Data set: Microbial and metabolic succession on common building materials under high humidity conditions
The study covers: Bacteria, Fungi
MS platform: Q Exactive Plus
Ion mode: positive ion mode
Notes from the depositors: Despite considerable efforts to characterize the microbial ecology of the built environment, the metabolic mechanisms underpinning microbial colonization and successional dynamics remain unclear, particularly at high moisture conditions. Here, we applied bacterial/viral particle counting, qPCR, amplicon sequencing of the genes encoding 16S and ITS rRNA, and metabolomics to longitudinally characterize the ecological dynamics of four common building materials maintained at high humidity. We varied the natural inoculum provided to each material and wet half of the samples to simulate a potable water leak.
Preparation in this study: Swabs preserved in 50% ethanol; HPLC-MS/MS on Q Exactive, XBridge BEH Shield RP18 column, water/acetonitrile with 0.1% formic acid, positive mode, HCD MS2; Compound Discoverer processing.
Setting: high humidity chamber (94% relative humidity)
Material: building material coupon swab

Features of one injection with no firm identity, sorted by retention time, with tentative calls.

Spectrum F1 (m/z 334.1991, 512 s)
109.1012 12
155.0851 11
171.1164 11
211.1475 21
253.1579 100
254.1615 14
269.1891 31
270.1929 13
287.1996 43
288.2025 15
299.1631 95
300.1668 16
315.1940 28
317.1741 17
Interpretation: C19H28NO4+; most likely C19H24O4 as [M+NH4]+. No structure assigned. Confidence 0.88.
Candidates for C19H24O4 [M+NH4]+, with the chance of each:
CC(=O)c1ccc2c(c1)C(O)CC1C(C)(C(=O)O)CCCC21C 0.13
gibberellin A9, C=C1CC23CC1CCC2C12CCCC(C)(C(=O)O1)C2C3C(=O)O 0.05
something else 0.82
Fragment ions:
317.1741 C19H25O4+ (NH3 lost)
299.1631 C19H23O3+ (H2O + NH3 lost)
253.1579 C18H21O+ (CH7NO3 lost)
211.1475 C16H19+
171.1164 C13H15+
155.0851 C12H11+
109.1012 C8H13+

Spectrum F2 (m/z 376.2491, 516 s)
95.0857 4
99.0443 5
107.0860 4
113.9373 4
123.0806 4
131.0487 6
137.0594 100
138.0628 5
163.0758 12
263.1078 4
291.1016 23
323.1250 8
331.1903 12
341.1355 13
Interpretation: Tentative composition C22H34NO4+. This scan alone may not settle the call. Confidence 0.64.
Fragment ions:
331.1903 C20H27O4+ (C2H7N lost)
163.0758 C10H11O2+
137.0594 C8H9O2+
131.0487 C9H7O+
107.0860 C8H11+
99.0443 C5H7O2+

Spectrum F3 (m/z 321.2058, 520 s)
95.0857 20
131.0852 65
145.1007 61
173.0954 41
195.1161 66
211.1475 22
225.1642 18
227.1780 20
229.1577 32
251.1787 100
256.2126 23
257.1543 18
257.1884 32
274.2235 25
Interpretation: C19H29O4+; most likely C19H28O4 as [M+H]+. No structure assigned. Confidence 0.85.
Fragment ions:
257.1884 C18H25O+ (CH2O2 + H2O lost)
257.1543 C17H21O2+ (C2H8O2 lost)
229.1577 C16H21O+ (C3H8O3 lost)
227.1780 C17H23+ (C2H6O4 lost)
225.1642 C17H21+ (C2H8O4 lost)
211.1475 C16H19+
173.0954 C12H13O+
145.1007 C11H13+
131.0852 C10H11+
95.0857 C7H11+

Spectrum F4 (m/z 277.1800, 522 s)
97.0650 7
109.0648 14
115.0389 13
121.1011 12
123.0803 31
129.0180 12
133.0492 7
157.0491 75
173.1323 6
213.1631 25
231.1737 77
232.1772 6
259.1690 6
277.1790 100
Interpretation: Tentatively 13-Keto-8(14)-Podocarpen-18-oic acid, CC1(C(=O)O)CCCC2(C)C3CCC(=O)C=C3CCC12 (C17H24O3, [M+H]+). Confidence 0.57.
Candidates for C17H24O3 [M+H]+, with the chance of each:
13-Keto-8(14)-Podocarpen-18-oic acid, CC1(C(=O)O)CCCC2(C)C3CCC(=O)C=C3CCC12 0.57
CC1(C(=O)O)CCC2C(CCC3=CC(=O)CCC32C)C1 0.04
CC(C)=C1CC(C)(C(=O)O)C23CCCC12CC(=O)CC3 0.03
something else 0.36
Fragment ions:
277.1790 precursor
259.1690 C17H23O2+ (H2O lost)
231.1737 C16H23O+ (CH2O2 lost)
213.1631 C16H21+ (CH2O2 + H2O lost)
173.1323 C13H17+
123.0803 C8H11O+
121.1011 C9H13+
115.0389 C5H7O3+
109.0648 C7H9O+
97.0650 C6H9O+

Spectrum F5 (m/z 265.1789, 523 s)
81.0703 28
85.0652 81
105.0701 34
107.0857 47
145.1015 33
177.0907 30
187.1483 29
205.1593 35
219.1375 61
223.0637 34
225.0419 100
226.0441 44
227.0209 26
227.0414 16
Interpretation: The ion is C16H25O3+. Confidence 1.00.
Fragment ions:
219.1375 C14H19O2+ (C2H6O lost)
205.1593 C14H21O+ (C2H4O2 lost)
187.1483 C14H19+ (C2H6O3 lost)
177.0907 C11H13O2+ (C5H12O lost)
145.1015 C11H13+
107.0857 C8H11+
105.0701 C8H9+
85.0652 C5H9O+
81.0703 C6H9+

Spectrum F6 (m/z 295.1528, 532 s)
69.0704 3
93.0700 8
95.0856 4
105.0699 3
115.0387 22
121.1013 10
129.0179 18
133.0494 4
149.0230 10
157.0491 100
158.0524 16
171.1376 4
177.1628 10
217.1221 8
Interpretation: C16H23O5+; most likely C16H22O5 as [M+H]+. No structure assigned. Confidence 0.84.
Fragment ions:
217.1221 C14H17O2+ (C2H6O3 lost)
177.1628 C13H21+
157.0491 C7H9O4+
149.0230 C8H5O3+
133.0494 C5H9O4+
129.0179 C5H5O4+
121.1013 C9H13+
115.0387 C5H7O3+
93.0700 C7H9+

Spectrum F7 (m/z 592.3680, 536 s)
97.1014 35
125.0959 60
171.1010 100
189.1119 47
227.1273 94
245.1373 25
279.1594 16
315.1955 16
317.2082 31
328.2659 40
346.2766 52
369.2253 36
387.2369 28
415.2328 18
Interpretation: C29H54NO11+; most likely C29H50O11 as [M+NH4]+. No structure assigned. This scan alone may not settle the call. Confidence 0.92.
Fragment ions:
415.2328 C21H35O8+
387.2369 C20H35O7+
369.2253 C20H33O6+
315.1955 C20H27O3+
279.1594 C16H23O4+
245.1373 C12H21O5+
227.1273 C12H19O4+
189.1119 C9H17O4+
171.1010 C9H15O3+
125.0959 C8H13O+
97.1014 C7H13+

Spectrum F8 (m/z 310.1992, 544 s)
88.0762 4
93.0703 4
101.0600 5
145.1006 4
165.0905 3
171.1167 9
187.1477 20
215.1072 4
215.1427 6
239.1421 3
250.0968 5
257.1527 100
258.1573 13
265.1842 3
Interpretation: Tentative formulas, best first: C17H28NO4+ 0.37. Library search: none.

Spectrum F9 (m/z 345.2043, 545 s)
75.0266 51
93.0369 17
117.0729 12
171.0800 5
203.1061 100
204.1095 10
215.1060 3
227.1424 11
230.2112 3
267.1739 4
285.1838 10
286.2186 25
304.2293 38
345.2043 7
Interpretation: C21H29O4+; most likely C21H28O4 as [M+H]+. No structure assigned. Some main peaks are unassigned, so the spectrum may be mixed.

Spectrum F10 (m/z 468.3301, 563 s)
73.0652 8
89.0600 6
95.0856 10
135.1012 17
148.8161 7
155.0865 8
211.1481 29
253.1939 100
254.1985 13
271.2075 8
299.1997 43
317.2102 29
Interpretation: Tentative composition C26H46NO6+. Confidence 0.51.
Fragment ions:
253.1939 C19H25+
211.1481 C16H19+
155.0865 C12H11+
135.1012 C6H15O3+
95.0856 C7H11+
73.0652 C4H9O+

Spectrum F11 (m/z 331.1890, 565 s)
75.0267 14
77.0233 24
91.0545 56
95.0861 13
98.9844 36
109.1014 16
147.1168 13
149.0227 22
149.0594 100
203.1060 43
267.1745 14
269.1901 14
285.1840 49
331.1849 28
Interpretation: C20H27O4+; most likely C20H26O4 as [M+H]+. No structure assigned. Confidence 0.77.
Fragment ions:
285.1840 C19H25O2+ (CH2O2 lost)
269.1901 C19H25O+ (CH2O3 lost)
267.1745 C19H23O+ (CH2O2 + H2O lost)
203.1060 C13H15O2+
149.0594 C9H9O2+
149.0227 C8H5O3+
147.1168 C11H15+
109.1014 C8H13+
95.0861 C7H11+
91.0545 C7H7+
77.0233 C2H5O3+

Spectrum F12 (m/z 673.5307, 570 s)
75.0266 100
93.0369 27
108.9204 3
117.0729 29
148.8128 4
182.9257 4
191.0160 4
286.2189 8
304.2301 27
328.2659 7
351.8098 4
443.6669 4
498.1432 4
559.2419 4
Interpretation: Tentative formulas, best first: C41H73N2O3S+ 0.14. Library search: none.

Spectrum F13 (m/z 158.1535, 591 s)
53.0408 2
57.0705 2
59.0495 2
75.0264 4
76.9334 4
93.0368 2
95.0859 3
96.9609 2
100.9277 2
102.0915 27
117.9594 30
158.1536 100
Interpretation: C9H20NO+; most likely C9H19NO as [M+H]+. No structure assigned.

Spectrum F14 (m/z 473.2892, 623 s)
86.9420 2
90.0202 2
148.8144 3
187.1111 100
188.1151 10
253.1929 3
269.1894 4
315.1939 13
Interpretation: Tentative composition C28H41O6+. This scan alone may not settle the call. Confidence 0.79.
Fragment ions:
315.1939 C20H27O3+
187.1111 C13H15O+

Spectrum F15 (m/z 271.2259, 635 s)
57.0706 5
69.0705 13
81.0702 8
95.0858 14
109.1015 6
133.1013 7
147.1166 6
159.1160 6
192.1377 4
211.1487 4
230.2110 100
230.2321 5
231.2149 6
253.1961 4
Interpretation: Tentative composition C16H31O3+. Some main peaks are unassigned, so the spectrum may be mixed.
